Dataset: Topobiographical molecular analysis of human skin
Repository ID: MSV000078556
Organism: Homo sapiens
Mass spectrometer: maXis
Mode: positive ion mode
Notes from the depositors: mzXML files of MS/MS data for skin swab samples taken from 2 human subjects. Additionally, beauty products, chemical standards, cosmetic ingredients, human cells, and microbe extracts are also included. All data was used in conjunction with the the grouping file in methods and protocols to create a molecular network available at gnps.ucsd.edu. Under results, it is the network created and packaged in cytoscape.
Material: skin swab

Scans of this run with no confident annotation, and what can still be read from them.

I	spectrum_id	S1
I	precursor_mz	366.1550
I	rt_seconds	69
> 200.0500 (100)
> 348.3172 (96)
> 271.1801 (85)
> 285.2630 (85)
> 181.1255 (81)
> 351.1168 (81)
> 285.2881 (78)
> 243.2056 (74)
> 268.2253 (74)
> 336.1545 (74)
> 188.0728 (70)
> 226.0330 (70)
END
Best ion formula, uncertain: C16H25NNaO7+. Another ion of the same compound would help confirm this.

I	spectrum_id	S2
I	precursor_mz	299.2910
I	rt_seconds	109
> 257.2483 (100) (C16H33O2+ (loss of C3H6))
> 258.2515 (18)
> 239.2370 (17) (C16H31O+ (loss of C3H8O))
> 275.2581 (14)
> 240.2412 (9)
> 276.2583 (8)
> 118.0948 (5)
> 125.0990 (5)
> 103.0763 (5) (C5H11O2+)
END
Best ion formula, uncertain: C19H39O2+. A better scan would help confirm this. (p = 0.64).
Structure candidates for C19H38O2 [M+H]+, most likely first: Isopropyl palmitate, CCCCCCCCCCCCCCCC(=O)OC(C)C: 11% | other: 89%

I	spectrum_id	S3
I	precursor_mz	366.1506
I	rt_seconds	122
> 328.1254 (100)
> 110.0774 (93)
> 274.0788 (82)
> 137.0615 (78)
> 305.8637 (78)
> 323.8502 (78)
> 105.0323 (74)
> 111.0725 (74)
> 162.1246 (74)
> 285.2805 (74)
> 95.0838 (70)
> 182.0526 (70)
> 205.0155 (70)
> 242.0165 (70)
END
Best ion formula, uncertain: C16H25NNaO7+. Another ion of the same compound would help confirm this.
